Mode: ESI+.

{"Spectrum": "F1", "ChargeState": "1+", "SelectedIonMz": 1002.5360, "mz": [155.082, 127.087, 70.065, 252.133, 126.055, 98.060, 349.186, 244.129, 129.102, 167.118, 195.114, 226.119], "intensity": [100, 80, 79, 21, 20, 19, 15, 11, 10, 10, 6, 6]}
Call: Tentative composition C45H72N13O13+. Confidence 0.70. Retention 0.4 min.

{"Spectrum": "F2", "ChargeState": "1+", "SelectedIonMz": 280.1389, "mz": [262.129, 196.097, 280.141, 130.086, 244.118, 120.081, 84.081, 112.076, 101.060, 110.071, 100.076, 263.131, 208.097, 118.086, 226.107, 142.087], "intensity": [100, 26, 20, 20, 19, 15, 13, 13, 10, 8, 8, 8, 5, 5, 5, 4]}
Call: Precursor loses H2O to 262.129, 2 H2O to 244.118. Ion C11H22NO7+, likely [M+H]+ of C11H21NO7; structure open. This scan alone may not settle the call. Confidence 0.87. Retention 0.3 min.

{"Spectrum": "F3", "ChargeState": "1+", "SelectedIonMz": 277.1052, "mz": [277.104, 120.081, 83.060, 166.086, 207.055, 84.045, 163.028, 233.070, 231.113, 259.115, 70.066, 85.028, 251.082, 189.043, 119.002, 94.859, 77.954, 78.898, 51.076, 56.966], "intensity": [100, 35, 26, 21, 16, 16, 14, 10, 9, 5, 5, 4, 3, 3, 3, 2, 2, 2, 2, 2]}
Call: Fragments with one fitting formula: 120.081 C8H10N+, 85.028 C4H5O2+, 84.045 C4H6NO+, 83.060 C4H7N2+, 70.066 C4H8N+. Possible markers: 120.081 (phenylalanine immonium), 84.045 (glutamate or glutamine fragment). Retention 0.9 min.

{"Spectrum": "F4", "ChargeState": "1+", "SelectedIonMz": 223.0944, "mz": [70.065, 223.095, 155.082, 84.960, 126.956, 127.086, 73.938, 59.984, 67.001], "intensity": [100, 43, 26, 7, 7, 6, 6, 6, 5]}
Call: Fragments with one fitting formula: 155.082 C7H11N2O2+, 127.086 C6H11N2O+, 70.065 C4H8N+. Possible markers: 70.065 (proline immonium). Retention 1.5 min.

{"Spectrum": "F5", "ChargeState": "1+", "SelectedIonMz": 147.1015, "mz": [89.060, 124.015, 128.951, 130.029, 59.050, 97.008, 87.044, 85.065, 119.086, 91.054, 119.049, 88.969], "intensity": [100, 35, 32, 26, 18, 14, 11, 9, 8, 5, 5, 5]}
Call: Ion C7H15O3+, likely [M+H]+ of C7H14O3; structure open. Confidence 0.74. Retention 1.0 min.
Ranked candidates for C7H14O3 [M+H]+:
2-(2-prop-1-en-2-yloxyethoxy)ethanol, C=C(C)OCCOCCO, p=0.09
2-(2-prop-2-enoxyethoxy)ethanol, C=CCOCCOCCO, p=0.09
1,4,7-trioxecane, C1COCCOCCOC1, p=0.04
2,2-dimethyl-1,3,6-trioxocane, CC1(C)OCCOCCO1, p=0.04
not listed, p=0.74

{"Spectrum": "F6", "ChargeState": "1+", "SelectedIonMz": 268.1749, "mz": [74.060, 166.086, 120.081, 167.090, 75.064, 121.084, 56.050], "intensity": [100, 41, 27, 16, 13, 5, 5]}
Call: Tentative composition C11H26NO6+. This scan alone may not settle the call. Confidence 0.86. Retention 1.0 min.

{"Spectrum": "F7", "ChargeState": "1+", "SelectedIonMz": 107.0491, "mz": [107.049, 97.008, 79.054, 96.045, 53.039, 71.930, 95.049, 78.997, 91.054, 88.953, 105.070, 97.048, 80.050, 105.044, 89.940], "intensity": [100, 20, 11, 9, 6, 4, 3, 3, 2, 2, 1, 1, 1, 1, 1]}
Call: Precursor loses CO to 79.054. Composition C7H7O+; not identified further. Retention 1.4 min.

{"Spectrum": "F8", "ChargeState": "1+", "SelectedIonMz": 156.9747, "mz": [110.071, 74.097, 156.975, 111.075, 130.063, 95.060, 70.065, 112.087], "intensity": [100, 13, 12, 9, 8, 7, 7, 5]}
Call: Unknown. Retention 0.2 min.

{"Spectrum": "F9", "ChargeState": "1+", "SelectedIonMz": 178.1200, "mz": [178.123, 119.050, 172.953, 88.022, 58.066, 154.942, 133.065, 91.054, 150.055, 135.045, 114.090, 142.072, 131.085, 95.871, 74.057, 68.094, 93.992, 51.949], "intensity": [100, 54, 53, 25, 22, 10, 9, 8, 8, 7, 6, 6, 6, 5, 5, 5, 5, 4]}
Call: Ion C11H16NO+, likely [M+H]+ of C11H15NO; structure open. Retention 1.2 min.

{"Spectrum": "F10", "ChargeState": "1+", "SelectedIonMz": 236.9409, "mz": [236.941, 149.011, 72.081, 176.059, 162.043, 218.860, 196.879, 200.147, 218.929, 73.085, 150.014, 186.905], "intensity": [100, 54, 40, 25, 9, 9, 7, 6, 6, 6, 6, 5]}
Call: Precursor loses H2O to 218.929. Retention 0.2 min.

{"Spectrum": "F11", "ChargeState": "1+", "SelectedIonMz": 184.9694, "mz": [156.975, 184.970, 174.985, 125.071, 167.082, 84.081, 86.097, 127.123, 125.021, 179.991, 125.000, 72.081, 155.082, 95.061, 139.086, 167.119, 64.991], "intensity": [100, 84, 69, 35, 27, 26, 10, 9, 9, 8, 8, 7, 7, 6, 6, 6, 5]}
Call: Precursor loses CO to 156.975. Retention 0.2 min.

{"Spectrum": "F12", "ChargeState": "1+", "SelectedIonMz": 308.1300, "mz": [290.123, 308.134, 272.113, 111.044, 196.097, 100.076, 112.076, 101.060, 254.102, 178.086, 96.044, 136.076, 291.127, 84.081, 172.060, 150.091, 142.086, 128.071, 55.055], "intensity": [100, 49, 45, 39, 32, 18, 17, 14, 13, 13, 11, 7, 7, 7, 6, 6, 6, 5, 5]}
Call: Fragments with one fitting formula: 150.091 C9H12NO+, 136.076 C8H10NO+, 112.076 C6H10NO+, 111.044 C6H7O2+, 101.060 C5H9O2+, 100.076 C5H10NO+, 96.044 C5H6NO+, 84.081 C5H10N+. Retention 0.3 min.

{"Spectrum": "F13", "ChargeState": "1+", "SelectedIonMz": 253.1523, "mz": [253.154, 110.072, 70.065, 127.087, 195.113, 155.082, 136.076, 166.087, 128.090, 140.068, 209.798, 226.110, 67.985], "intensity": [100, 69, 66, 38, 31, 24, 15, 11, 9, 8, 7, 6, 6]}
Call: Tentative composition C11H22N2NaO3+. Class: Carboxylic acids and derivatives. This scan alone may not settle the call. Confidence 0.71. Retention 0.8 min.

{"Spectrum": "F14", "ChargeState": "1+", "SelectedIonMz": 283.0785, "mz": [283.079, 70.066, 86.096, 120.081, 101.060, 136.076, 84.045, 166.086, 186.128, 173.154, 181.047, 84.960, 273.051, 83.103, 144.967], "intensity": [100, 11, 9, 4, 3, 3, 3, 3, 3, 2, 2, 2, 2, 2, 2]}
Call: Fragments with one fitting formula: 120.081 C8H10N+, 101.060 C5H9O2+, 70.066 C4H8N+. Possible markers: 120.081 (phenylalanine immonium), 70.066 (proline immonium). Retention 0.6 min.

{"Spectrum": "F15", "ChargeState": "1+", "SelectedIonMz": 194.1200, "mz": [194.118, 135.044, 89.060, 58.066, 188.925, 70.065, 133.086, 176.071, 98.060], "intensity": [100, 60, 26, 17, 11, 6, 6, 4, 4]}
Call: Ion C11H16NO2+, likely [M+H]+ of C11H15NO2; structure open. Confidence 0.81. Retention 0.9 min.
Ranked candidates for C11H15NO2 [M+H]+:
Butyl 4-aminobenzoate, CCCCOC(=O)c1ccc(N)cc1, p=0.20
pentyl pyridine-4-carboxylate, CCCCCOC(=O)c1ccncc1, p=0.04
not listed, p=0.76

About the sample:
Source: Homo sapiens
Mass spectrometer: Q Exactive
Run details: material: saliva; time: 16:00 h; extract: 80% methanol
Study: SEED - Saliva Dataset
MassIVE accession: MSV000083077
